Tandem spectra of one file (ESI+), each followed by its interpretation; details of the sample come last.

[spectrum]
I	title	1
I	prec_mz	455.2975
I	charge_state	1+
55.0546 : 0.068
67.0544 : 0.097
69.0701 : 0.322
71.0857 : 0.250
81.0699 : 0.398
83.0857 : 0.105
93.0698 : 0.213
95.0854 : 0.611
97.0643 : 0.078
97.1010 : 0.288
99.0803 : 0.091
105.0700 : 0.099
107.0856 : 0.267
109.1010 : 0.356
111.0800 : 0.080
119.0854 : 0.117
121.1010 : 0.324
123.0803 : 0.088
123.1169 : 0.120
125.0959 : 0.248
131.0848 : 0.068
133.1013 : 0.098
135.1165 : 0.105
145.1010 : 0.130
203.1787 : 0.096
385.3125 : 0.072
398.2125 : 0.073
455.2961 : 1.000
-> Fragments with one fitting formula: 145.1010 C11H13+, 135.1165 C10H15+, 133.1013 C10H13+, 123.1169 C9H15+, 119.0854 C9H11+, 111.0800 C7H11O+, 109.1010 C8H13+, 107.0856 C8H11+, 105.0700 C8H9+, 99.0803 C6H11O+, 97.1010 C7H13+, 97.0643 C6H9O+, 95.0854 C7H11+, 93.0698 C7H9+, 83.0857 C6H11+, 81.0699 C6H9+, 71.0857 C5H11+, 69.0701 C5H9+, 67.0544 C5H7+, 55.0546 C4H7+. Formula candidates: C23H44NaO7+, score 0.13. Retention time: 7.3 min.

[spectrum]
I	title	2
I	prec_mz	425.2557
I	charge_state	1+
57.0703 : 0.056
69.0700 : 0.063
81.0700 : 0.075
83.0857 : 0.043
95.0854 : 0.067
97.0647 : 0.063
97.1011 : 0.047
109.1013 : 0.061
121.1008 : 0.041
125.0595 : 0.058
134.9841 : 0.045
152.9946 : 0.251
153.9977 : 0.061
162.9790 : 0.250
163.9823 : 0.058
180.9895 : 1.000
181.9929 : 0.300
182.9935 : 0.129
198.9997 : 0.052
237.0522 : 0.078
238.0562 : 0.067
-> Fragments with one fitting formula: 125.0595 C7H9O2+, 109.1013 C8H13+, 97.0647 C6H9O+, 95.0854 C7H11+, 81.0700 C6H9+, 69.0700 C5H9+, 57.0703 C4H9+. Retention time: 7.3 min.

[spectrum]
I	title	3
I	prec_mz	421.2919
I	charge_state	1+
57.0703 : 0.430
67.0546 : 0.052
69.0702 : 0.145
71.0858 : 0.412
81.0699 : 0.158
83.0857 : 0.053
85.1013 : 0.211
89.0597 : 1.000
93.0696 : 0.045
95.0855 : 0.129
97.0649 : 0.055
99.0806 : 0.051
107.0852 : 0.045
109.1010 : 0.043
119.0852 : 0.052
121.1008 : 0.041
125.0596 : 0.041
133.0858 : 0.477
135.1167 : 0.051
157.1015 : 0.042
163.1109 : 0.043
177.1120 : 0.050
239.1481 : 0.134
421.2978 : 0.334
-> Ion formula probably C23H42NaO5+. (p = 0.76). Retention time: 7.3 min.
Peak formulas, by exact mass: 57.0703: C4H9+ | 67.0546: C5H7+ | 69.0702: C5H9+ | 71.0858: C5H11+ | 81.0699: C6H9+ | 83.0857: C6H11+ | 85.1013: C6H13+ | 93.0696: C7H9+ | 95.0855: C7H11+ | 97.0649: C6H9O+ | 99.0806: C6H11O+ | 107.0852: C8H11+ | 109.1010: C8H13+ | 119.0852: C9H11+ | 125.0596: C7H9O2+ | 135.1167: C10H15+ | 157.1015: C12H13+ | 163.1109: C11H15O+

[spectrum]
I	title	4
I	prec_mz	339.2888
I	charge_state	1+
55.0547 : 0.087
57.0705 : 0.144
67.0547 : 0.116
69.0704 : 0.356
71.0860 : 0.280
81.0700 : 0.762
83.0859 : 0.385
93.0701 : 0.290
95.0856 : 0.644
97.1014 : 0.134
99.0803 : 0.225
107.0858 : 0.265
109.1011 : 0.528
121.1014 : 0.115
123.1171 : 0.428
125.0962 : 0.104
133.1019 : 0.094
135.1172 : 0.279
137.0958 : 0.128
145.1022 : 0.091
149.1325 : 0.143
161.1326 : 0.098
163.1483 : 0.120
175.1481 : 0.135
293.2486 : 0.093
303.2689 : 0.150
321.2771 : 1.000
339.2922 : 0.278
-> Composition C21H39O3+; not identified further. (p = 1.00). Retention time: 7.4 min.
Peak formulas, by exact mass: 55.0547: C4H7+ | 57.0705: C4H9+ | 67.0547: C5H7+ | 69.0704: C5H9+ | 71.0860: C5H11+ | 81.0700: C6H9+ | 83.0859: C6H11+ | 93.0701: C7H9+ | 95.0856: C7H11+ | 97.1014: C7H13+ | 99.0803: C6H11O+ | 107.0858: C8H11+ | 109.1011: C8H13+ | 123.1171: C9H15+ | 133.1019: C10H13+ | 135.1172: C10H15+ | 137.0958: C9H13O+ | 149.1325: C11H17+ | 161.1326: C12H17+ | 163.1483: C12H19+ | 175.1481: C13H19+ | 303.2689: C21H35O+ | 339.2922: C21H39O3+ (precursor)

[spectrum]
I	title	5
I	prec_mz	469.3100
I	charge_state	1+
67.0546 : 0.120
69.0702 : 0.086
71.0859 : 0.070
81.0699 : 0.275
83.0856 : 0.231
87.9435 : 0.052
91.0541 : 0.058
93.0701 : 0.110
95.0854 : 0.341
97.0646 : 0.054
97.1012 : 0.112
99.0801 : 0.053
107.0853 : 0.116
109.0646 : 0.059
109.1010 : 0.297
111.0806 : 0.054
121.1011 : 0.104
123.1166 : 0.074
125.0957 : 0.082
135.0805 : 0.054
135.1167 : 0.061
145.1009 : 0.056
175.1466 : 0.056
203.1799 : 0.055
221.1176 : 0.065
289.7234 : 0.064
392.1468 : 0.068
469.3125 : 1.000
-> Formula candidates: C33H41O2+, score 0.55. If C33H41O2+: fragments: 203.1799 C15H23+, 145.1009 C11H13+, 135.1167 C10H15+, 123.1166 C9H15+, 111.0806 C7H11O+, 109.1010 C8H13+, 109.0646 C7H9O+, 107.0853 C8H11+, 99.0801 C6H11O+, 97.1012 C7H13+, 97.0646 C6H9O+, 95.0854 C7H11+, 93.0701 C7H9+, 91.0541 C7H7+, 83.0856 C6H11+, 81.0699 C6H9+, 71.0859 C5H11+, 69.0702 C5H9+, 67.0546 C5H7+. Retention time: 7.6 min.

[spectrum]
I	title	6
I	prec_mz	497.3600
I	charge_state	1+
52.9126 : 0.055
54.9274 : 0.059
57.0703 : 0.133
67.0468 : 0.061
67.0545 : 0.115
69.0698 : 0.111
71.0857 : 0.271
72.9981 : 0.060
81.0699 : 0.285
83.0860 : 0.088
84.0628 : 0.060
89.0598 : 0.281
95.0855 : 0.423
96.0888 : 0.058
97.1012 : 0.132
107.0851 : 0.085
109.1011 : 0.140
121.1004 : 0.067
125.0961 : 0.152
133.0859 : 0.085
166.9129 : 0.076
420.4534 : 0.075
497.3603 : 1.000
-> Ion formula probably C30H50NaO4+. This ion alone may not settle the call. (p = 0.61). Retention time: 7.6 min.
Peak formulas, by exact mass: 57.0703: C4H9+ | 67.0545: C5H7+ | 69.0698: C5H9+ | 71.0857: C5H11+ | 81.0699: C6H9+ | 83.0860: C6H11+ | 95.0855: C7H11+ | 97.1012: C7H13+ | 107.0851: C8H11+ | 109.1011: C8H13+ | 497.3603: C30H50NaO4+ (precursor)

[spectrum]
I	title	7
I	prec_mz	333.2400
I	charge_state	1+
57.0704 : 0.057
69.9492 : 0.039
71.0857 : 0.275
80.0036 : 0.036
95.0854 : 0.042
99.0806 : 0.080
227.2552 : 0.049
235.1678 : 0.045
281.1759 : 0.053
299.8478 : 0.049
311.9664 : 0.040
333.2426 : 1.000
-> Fragments with one fitting formula: 99.0806 C6H11O+, 95.0854 C7H11+, 71.0857 C5H11+, 57.0704 C4H9+. Retention time: 8.2 min.

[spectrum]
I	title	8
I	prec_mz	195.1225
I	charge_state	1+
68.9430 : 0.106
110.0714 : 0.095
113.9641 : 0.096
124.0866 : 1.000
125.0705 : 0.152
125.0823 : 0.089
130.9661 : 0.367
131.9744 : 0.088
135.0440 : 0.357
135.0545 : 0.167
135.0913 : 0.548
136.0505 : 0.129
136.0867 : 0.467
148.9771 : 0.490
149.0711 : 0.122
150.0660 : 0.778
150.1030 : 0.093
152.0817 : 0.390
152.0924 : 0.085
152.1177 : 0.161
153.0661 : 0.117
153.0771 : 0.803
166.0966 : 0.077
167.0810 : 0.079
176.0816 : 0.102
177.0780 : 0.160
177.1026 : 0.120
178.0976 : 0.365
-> Precursor loses HNCO to 152.1177, C2H7N to 150.0660, C3H9N to 136.0505. Fragments with one fitting formula: 153.0771 C6H9N4O+, 152.1177 C8H14N3+, 152.0817 C7H10N3O+, 136.0867 C7H10N3+, 125.0823 C5H9N4+, 125.0705 C6H9N2O+, 124.0866 C6H10N3+, 110.0714 C5H8N3+. Retention time: 11.7 min.

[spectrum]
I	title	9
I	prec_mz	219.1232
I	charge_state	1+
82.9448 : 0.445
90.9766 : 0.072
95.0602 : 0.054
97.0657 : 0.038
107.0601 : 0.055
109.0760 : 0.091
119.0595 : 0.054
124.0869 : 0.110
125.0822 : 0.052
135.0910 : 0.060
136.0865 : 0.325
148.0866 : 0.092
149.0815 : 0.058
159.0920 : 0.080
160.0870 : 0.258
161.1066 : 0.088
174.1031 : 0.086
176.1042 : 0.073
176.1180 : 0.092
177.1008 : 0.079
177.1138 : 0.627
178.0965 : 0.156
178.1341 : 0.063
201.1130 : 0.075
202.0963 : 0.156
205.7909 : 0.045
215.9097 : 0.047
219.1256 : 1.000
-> Precursor loses NH3 to 202.0963, C2H2O to 177.1138, HNCO to 176.1180, CH3NO to 174.1031. Fragments with one fitting formula: 160.0870 C9H10N3+, 159.0920 C10H11N2+, 148.0866 C8H10N3+, 136.0865 C7H10N3+, 125.0822 C5H9N4+, 124.0869 C6H10N3+, 109.0760 C6H9N2+, 107.0601 C6H7N2+, 95.0602 C5H7N2+. Retention time: 11.8 min.

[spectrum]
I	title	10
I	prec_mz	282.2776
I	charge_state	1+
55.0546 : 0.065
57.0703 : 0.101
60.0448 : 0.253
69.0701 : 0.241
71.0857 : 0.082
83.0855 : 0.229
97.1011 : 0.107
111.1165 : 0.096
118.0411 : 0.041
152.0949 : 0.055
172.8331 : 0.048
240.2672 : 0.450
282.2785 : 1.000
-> Composition C18H36NO+; not identified further. (p = 1.00). Retention time: 11.8 min.
Chance of each structure: N-[(E)-hexadec-2-enyl]acetamide, CCCCCCCCCCCCCC=CCNC(C)=O as [M+H]+: 0.44 | N-[(2S,3R)-3-hydroxyhexadecan-2-yl]acetamide, CCCCCCCCCCCCCC(O)C(C)NC(C)=O as [M+H-H2O]+: 0.08 | other: 0.48
Peak formulas, by exact mass: 55.0546: C4H7+ | 57.0703: C4H9+ | 60.0448: C2H6NO+ | 69.0701: C5H9+ | 71.0857: C5H11+ | 83.0855: C6H11+ | 97.1011: C7H13+ | 111.1165: C8H15+ | 282.2785: C18H36NO+ (precursor)

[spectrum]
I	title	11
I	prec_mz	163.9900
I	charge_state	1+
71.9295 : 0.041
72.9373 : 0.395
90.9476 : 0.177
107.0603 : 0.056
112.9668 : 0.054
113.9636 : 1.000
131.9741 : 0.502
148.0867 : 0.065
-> Reads as inorganic or metal-containing ion. (p = 0.80). Retention time: 11.9 min.

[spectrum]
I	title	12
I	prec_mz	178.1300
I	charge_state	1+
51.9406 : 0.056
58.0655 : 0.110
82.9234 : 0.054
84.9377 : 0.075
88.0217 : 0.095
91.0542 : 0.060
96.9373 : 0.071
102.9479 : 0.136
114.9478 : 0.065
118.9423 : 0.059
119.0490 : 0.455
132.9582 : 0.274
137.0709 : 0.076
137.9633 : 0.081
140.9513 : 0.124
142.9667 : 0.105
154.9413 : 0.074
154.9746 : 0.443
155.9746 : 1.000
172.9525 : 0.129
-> Fragments with one fitting formula: 58.0655 C3H8N+. Retention time: 12.0 min.

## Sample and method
Sample origin: Homo sapiens
Acquired on: Q Exactive
Material: stool
Treatment: sleep restriction/sleep loss
Method: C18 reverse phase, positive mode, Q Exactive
Extract: ethanol-water (9:1)
Time: visit 1
Title: ONR Primary - Stool
